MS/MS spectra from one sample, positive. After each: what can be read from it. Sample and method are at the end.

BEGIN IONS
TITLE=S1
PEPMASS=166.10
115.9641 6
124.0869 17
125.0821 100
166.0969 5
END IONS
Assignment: No confident match or formula. Retention time: 549 s.

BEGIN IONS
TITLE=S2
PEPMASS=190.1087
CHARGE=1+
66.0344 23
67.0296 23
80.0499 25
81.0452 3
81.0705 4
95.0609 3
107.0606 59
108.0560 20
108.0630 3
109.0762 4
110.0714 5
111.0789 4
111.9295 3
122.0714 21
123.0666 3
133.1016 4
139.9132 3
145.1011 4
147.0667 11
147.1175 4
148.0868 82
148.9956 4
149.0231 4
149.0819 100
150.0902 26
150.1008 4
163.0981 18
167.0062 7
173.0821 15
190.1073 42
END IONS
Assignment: Fragments with one fitting formula: 173.0821 C9H9N4+, 163.0981 C8H11N4+, 148.0868 C8H10N3+, 147.0667 C7H7N4+, 122.0714 C6H8N3+, 108.0560 C5H6N3+, 107.0606 C6H7N2+, 67.0296 C3H3N2+. Retention time: 550 s.

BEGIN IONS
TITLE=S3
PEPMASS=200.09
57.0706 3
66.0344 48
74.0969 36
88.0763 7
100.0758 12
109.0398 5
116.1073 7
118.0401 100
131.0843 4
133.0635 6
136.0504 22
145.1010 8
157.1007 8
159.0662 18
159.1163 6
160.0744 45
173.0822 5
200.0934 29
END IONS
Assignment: Fragments with one fitting formula: 118.0401 C6H4N3+, 116.1073 C6H14NO+, 100.0758 C5H10NO+, 88.0763 C4H10NO+, 74.0969 C4H12N+. Retention time: 551 s.

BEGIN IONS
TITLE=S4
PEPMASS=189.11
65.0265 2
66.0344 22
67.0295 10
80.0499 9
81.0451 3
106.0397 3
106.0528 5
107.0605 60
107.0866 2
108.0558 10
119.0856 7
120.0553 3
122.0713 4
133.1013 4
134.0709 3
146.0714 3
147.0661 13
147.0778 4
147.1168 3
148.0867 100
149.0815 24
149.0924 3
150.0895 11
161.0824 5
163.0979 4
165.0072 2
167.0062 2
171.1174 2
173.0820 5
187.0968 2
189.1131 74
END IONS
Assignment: Fragments with one fitting formula: 108.0558 C5H6N3+, 107.0605 C6H7N2+, 80.0499 C5H6N+, 67.0295 C3H3N2+, 66.0344 C4H4N+. Retention time: 569 s.

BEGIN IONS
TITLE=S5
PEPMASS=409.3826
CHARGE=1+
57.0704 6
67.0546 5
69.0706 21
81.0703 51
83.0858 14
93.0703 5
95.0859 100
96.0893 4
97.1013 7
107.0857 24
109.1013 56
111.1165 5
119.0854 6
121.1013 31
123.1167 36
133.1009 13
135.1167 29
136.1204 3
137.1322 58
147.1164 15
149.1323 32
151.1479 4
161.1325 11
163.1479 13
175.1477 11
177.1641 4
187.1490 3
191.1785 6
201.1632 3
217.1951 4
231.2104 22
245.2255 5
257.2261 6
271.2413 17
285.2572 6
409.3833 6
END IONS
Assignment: Fragments with one fitting formula: 163.1479 C12H19+, 161.1325 C12H17+, 149.1323 C11H17+, 135.1167 C10H15+, 123.1167 C9H15+, 121.1013 C9H13+, 119.0854 C9H11+, 109.1013 C8H13+, 107.0857 C8H11+, 97.1013 C7H13+, 95.0859 C7H11+, 93.0703 C7H9+, 83.0858 C6H11+, 81.0703 C6H9+, 67.0546 C5H7+, 57.0704 C4H9+. Retention time: 618 s.

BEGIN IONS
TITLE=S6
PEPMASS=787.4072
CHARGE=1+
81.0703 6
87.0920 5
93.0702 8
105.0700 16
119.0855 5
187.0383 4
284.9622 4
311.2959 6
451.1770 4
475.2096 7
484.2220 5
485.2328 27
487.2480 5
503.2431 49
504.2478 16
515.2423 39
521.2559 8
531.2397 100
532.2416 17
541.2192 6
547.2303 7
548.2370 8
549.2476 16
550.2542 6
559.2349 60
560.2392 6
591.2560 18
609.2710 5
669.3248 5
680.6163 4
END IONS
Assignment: Fragments with one fitting formula: 119.0855 C9H11+, 105.0700 C8H9+, 93.0702 C7H9+, 87.0920 C4H11N2+, 81.0703 C6H9+. Retention time: 650 s.

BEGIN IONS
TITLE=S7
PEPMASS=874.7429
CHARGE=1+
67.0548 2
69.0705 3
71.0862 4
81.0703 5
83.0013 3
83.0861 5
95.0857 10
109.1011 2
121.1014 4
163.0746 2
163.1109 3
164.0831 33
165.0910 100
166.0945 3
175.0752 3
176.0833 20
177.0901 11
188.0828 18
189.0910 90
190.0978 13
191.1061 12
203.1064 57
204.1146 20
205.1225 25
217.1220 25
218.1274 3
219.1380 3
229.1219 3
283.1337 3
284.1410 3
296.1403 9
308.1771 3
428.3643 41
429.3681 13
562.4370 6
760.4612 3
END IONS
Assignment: Fragments with one fitting formula: 95.0857 C7H11+, 83.0861 C6H11+. Retention time: 659 s.

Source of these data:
Source: Euphorbiaceae
Instrument: Q-Exactive Plus
Preparation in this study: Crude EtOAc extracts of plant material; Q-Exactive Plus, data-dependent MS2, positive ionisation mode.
Material: plant crude extract
Method: Q-Exactive Plus, ddMS2, positive mode
Extract: ethyl acetate
Setting: New Caledonia
Dataset: New Caledonian Euphorbiaceae part1
